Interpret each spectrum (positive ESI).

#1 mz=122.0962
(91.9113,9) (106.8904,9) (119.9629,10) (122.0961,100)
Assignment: The ion is C8H12N+. Elutes at 742 s.

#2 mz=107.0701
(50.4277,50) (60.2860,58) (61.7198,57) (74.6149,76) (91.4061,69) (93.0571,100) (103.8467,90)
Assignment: Best ion formula, uncertain: C4H11O3+. Another ion of the same compound would help confirm this. Some main peaks are unassigned, so the spectrum may be mixed. Elutes at 735 s.

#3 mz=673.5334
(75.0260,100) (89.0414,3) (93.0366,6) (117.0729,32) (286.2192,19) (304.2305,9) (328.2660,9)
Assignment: Candidate ion formulas, none certain: C41H73N2O3S+ (94% of fragment height). Elutes at 685 s.

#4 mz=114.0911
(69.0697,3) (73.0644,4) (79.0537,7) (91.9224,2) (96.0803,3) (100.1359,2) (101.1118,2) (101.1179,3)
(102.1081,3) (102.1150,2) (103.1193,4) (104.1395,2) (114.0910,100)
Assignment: The ion is C6H12NO+. Elutes at 690 s.

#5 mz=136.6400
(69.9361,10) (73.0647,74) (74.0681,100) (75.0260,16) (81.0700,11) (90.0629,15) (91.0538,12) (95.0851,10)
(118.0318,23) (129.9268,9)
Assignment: Unknown. Elutes at 731 s.

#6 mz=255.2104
(57.0699,10)[C4H9+] (67.0542,8)[C5H7+] (81.0697,10)[C6H9+] (93.0700,8)[C7H9+] (95.0853,16)[C7H11+] (109.1009,15)[C8H13+] (121.1011,12)[C9H13+] (131.0856,37)[C10H11+]
(133.1013,14)[C10H13+] (135.1164,8)[C10H15+] (157.1010,9)[C12H13+ loss of C7H14] (159.1166,14)[C12H15+ loss of C7H12] (163.0753,11) (173.1323,100)[C13H17+ loss of C6H10] (185.1332,40)[C14H17+ loss of C5H10] (199.1485,15)[C15H19+ loss of C4H8]
(208.0995,8) (214.2162,57) (239.1270,10) (249.2807,8) (252.8500,9) (255.2112,50)[C19H27+ precursor]
Assignment: Best ion formula, uncertain: C19H27+. (p = 0.89). Elutes at 684 s.

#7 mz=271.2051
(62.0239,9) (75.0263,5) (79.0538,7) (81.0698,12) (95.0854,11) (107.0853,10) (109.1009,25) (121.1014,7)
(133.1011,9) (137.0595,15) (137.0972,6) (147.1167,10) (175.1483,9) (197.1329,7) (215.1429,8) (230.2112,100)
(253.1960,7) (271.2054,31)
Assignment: Best ion formula, uncertain: C19H27O+. Some main peaks are unassigned, so the spectrum may be mixed. Elutes at 687 s.

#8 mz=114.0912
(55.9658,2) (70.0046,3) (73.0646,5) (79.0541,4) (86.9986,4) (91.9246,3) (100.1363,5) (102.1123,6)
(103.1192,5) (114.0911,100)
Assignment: Best ion formula, uncertain: C6H12NO+. Elutes at 722 s.

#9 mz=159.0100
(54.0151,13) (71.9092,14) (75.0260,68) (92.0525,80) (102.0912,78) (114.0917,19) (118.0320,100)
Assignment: Not annotated. Elutes at 727 s.

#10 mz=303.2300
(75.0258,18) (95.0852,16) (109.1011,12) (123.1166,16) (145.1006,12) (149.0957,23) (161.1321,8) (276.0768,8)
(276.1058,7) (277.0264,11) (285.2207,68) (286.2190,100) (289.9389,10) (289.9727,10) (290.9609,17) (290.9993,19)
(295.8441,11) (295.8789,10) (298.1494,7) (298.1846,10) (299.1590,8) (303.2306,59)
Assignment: Best ion formula, uncertain: C20H31O2+. Another ion of the same compound would help confirm this. Elutes at 669 s.

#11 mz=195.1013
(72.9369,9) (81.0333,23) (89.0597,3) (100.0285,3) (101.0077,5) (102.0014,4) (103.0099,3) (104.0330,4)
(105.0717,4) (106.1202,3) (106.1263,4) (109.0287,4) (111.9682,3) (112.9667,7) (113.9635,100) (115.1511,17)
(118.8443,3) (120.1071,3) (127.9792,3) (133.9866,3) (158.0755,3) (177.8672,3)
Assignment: Best ion formula, uncertain: C11H15O3+. Some main peaks are unassigned, so the spectrum may be mixed. Elutes at 676 s.

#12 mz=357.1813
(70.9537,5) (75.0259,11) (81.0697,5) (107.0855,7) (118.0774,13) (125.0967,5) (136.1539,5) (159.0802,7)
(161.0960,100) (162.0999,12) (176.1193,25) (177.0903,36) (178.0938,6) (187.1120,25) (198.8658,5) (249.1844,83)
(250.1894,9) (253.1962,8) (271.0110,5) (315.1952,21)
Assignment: By mass alone: 107.0855 C8H11+, 81.0697 C6H9+. Candidate ion formulas, none certain: C20H25N2O4+ (65% of fragment height). Elutes at 674 s.

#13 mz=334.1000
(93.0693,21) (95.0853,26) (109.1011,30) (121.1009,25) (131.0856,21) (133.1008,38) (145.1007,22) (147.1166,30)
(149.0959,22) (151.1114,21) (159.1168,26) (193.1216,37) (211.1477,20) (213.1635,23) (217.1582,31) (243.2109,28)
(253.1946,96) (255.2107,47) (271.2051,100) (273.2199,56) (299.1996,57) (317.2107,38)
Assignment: By mass alone: 133.1008 C10H13+, 131.0856 C10H11+, 121.1009 C9H13+, 109.1011 C8H13+, 95.0853 C7H11+, 93.0693 C7H9+. Elutes at 669 s.

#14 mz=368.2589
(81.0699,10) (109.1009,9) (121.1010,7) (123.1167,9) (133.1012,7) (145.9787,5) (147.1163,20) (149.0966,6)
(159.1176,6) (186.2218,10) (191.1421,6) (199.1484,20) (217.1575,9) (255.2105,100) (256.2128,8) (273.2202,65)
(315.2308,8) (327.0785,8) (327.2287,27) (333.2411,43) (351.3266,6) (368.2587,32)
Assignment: By mass alone: 147.1163 C11H15+, 133.1012 C10H13+, 123.1167 C9H15+, 121.1010 C9H13+, 109.1009 C8H13+, 81.0699 C6H9+. Elutes at 671 s.

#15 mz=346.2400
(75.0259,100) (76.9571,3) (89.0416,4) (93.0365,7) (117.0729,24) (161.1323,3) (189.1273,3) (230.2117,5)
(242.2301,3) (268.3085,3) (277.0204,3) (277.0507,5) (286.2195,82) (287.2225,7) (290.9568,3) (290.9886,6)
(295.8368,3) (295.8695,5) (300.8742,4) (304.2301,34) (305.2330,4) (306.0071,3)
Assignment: Neutral losses: C2H2O to 304.2301, C2H4O2 to 286.2195. Candidate ion formulas, none certain: C18H36NO3S+ (64% of fragment height). The first would be C18H35NO3S as [M+H]+. If C18H36NO3S+: peaks explained: 304.2301 C16H34NO2S+, 286.2195 C16H32NOS+, 230.2117 C13H28NO2+, 117.0729 C6H13S+, 93.0365 C3H9OS+, 89.0416 C4H9S+, 75.0259 C3H7S+. Elutes at 682 s.

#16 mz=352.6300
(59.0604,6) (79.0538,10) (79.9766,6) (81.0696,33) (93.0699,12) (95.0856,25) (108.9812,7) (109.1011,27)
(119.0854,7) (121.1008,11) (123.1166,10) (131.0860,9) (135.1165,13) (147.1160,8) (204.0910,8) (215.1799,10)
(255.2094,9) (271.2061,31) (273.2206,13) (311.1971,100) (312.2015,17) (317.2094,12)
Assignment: By mass alone: 147.1160 C11H15+, 135.1165 C10H15+, 131.0860 C10H11+, 123.1166 C9H15+, 121.1008 C9H13+, 119.0854 C9H11+, 109.1011 C8H13+, 95.0856 C7H11+, 93.0699 C7H9+, 81.0696 C6H9+, 79.0538 C6H7+, 59.0604 C2H7N2+. Elutes at 669 s.

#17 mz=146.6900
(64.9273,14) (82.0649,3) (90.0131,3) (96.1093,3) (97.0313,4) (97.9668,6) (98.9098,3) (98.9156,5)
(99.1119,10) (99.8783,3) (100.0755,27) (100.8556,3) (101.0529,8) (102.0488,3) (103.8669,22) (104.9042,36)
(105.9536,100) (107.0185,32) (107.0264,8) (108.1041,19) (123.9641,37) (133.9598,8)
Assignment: Reads as inorganic or metal-containing ion. (p = 0.80). Elutes at 726 s.

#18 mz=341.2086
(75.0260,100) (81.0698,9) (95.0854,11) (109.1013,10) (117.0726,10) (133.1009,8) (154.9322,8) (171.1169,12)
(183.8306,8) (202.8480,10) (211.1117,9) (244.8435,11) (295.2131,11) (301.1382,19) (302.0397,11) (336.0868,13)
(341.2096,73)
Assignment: The ion is C20H30NaO3+. Another ion of the same compound would help confirm this. Some main peaks are unassigned, so the spectrum may be mixed. Elutes at 672 s.

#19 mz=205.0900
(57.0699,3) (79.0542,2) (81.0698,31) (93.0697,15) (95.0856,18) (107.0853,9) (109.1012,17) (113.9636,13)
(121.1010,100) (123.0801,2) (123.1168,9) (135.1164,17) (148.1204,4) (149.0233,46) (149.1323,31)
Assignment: By mass alone: 123.1168 C9H15+, 109.1012 C8H13+, 95.0856 C7H11+, 81.0698 C6H9+. Elutes at 680 s.

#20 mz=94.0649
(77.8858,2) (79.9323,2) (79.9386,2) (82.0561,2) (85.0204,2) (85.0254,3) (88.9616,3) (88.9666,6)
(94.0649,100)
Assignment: Best ion formula, uncertain: C6H8N+. Elutes at 702 s.

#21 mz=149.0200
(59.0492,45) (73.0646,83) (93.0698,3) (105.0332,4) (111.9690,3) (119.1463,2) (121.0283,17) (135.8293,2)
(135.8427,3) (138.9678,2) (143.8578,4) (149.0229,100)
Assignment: Unassigned. Elutes at 677 s.

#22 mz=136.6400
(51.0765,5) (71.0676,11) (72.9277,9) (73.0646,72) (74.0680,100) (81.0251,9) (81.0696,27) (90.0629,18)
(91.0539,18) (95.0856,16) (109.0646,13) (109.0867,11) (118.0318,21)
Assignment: Unknown. Elutes at 669 s.

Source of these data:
Organisms in the study include: Bacteria, Fungi
Instrument: Q Exactive Plus
Material: wood shavings extract
Extract: 50% methanol soak
Method: reverse phase LC-MS/MS, Q Exactive Plus
Project: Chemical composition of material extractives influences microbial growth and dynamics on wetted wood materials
Keywords: metabolomics, built environment, wood
